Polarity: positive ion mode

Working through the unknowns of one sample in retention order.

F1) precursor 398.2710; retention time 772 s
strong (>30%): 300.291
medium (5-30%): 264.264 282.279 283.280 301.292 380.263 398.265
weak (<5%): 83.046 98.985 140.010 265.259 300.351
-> A weak lead: SPBP 18:0;O3, C18H40NO6P, [M+H]+.
Fragment ions: 398.265 = C18H41NO6P+ precursor | 300.291 = C18H38NO2+ loss of H3PO4

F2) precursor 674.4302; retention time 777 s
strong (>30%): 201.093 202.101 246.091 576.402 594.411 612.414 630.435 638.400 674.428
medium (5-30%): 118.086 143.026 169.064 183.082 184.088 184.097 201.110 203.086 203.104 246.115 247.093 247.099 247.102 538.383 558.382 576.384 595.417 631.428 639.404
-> Losses from the precursor: 2 H2O to 638.400, CO2 to 630.435. Small ions: 118.086 C5H12NO2+.

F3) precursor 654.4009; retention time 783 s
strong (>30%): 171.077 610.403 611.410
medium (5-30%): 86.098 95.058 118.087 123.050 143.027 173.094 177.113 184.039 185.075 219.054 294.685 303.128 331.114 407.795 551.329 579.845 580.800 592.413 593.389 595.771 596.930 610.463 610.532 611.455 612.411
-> Losses from the precursor: CO2 to 610.403. Small ions: 118.087 C5H12NO2+, 86.098 C5H12N+.

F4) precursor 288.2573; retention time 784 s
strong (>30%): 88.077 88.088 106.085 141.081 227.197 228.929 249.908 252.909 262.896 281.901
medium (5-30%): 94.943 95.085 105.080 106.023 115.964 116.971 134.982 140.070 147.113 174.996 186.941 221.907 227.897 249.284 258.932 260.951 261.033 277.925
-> [M+H]+ of C16H33NO3; a weak lead is Lauryl diethanolamide, CCCCCCCCCCCC(=O)N(CCO)CCO or something close to it. Much of the strong signal is not assigned to this ion.

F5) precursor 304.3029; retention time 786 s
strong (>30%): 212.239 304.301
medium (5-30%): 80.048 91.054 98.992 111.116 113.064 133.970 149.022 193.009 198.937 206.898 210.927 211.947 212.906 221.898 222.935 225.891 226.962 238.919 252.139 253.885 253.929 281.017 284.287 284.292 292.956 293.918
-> Ion formula probably C21H38N+.

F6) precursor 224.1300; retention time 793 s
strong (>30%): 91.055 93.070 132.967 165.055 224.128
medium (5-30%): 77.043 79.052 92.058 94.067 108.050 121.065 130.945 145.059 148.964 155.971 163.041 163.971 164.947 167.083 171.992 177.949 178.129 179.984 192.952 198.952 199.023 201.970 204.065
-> Ion formula probably C12H18NO3+.
Fragment ions: 224.128 = C12H18NO3+ precursor | 165.055 = C9H9O3+ loss of C3H9N | 121.065 = C8H9O+ | 94.067 = C6H8N+ | 93.070 = C7H9+ | 91.055 = C7H7+ | 79.052 = C6H7+

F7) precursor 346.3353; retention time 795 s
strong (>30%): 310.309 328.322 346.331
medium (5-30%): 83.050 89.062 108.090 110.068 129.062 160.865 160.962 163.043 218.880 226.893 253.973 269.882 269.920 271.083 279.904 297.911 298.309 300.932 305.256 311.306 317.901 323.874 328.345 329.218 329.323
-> Ion formula probably C20H44NO3+.

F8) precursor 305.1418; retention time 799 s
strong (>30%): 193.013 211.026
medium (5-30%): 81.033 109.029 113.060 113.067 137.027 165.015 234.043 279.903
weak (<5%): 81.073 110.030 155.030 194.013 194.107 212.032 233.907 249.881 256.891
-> Ion formula probably C17H21O5+. This scan alone may not settle the call.
Fragment ions: 193.013 = C9H5O5+ | 113.060 = C6H9O2+ | 109.029 = C6H5O2+ | 81.033 = C5H5O+

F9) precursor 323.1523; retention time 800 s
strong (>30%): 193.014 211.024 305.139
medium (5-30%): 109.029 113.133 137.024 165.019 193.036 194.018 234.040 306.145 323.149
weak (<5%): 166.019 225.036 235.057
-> Ion formula probably C17H23O6+. This ion alone may not settle the call.
Fragment ions: 323.149 = C17H23O6+ precursor | 305.139 = C17H21O5+ loss of H2O | 211.024 = C9H7O6+ | 193.014 = C9H5O5+ | 165.019 = C8H5O4+ | 137.024 = C7H5O3+ | 113.133 = C8H17+ | 109.029 = C6H5O2+

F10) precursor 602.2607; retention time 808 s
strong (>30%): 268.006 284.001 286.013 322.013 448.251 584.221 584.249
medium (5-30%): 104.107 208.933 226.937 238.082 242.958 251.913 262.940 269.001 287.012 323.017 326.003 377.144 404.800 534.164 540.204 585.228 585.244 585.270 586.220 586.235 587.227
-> Tentative formulas, best first: C22H46NNaO14P+ (89% of fragment height). Losses from the precursor: NH3 to 585.228, H2O to 584.249. Small ions: 104.107 C5H14NO+. Commonly read as 104.107 (choline), though other structures fit.

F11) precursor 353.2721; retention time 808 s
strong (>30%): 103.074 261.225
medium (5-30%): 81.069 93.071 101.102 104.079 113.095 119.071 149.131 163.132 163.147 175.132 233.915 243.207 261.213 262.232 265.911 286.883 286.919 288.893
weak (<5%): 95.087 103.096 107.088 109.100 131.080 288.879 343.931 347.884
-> Small ions: 163.132 C8H19O3+, 93.071 C7H9+.

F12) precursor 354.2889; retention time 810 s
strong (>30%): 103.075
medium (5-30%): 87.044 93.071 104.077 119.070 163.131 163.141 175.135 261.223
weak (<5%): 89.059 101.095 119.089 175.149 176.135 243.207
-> Ion formula probably C17H40NO6+. This scan alone may not settle the call.
Ranked candidates for C17H36O6 [M+NH4]+: CCCCOCCOCCOCOCCOCCOCCCC (28%) | something else (72%)
Fragment ions: 163.131 = C8H19O3+ | 119.070 = C5H11O3+ | 103.075 = C5H11O2+ | 101.095 = C6H13O+ | 93.071 = C7H9+ | 87.044 = C4H7O2+

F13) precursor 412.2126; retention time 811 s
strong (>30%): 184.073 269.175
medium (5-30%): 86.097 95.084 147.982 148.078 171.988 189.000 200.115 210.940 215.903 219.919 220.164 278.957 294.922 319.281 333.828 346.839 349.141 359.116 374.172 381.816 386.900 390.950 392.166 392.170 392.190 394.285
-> Small ions: 86.097 C5H12N+.

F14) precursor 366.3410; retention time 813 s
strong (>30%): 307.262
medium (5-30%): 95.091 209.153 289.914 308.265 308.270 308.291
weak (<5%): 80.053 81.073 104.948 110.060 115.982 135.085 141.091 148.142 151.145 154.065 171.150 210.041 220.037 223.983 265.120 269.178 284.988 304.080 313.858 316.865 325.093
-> Tentative formulas, best first: C23H44NO2+ (31% of fragment height). Losses from the precursor: C3H9N to 307.262.

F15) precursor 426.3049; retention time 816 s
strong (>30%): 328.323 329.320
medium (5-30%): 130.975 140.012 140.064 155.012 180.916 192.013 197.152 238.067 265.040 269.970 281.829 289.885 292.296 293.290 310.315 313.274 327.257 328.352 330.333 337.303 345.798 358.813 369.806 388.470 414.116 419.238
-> Losses from the precursor: H3PO4 to 328.323.

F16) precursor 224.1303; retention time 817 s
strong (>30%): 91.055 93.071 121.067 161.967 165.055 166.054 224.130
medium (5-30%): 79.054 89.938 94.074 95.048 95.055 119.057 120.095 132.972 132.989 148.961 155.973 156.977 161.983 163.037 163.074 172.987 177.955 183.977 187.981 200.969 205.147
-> Ion formula probably C12H18NO3+.
Fragment ions: 224.130 = C12H18NO3+ precursor | 165.055 = C9H9O3+ loss of C3H9N | 163.074 = C10H11O2+ loss of C2H7NO | 121.067 = C8H9O+ | 95.048 = C6H7O+ | 93.071 = C7H9+ | 91.055 = C7H7+ | 79.054 = C6H7+

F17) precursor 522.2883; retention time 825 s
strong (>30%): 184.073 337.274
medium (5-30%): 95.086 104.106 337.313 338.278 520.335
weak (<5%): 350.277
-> A weak lead: LPS 18:2, C24H44NO9P, [M+H]+. This scan alone may not settle the call.
Fragment ions: 337.313 = C22H41O2+ | 337.274 = C21H37O3+ | 184.073 = C5H15NO4P+ | 104.106 = C5H14NO+ | 95.086 = C7H11+

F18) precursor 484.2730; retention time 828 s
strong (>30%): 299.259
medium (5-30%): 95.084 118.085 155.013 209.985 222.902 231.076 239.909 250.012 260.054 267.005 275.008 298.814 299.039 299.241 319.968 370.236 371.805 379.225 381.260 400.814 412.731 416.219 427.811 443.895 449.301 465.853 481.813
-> Tentative formulas, best first: C21H43NO9P+ (53% of fragment height). Small ions: 118.085 C5H12NO2+.

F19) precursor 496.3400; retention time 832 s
strong (>30%): 184.071 496.333
medium (5-30%): 104.105 109.110 124.999 129.999 178.882 185.078 199.135 227.123 240.915 241.155 252.200 262.913 269.168 285.821 288.110 313.281 325.128 343.817 372.791 389.871 399.794 429.753 430.750 430.887 432.773 450.060
-> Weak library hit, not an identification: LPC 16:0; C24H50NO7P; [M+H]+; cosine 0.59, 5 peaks. Small ions: 104.105 C5H14NO+.
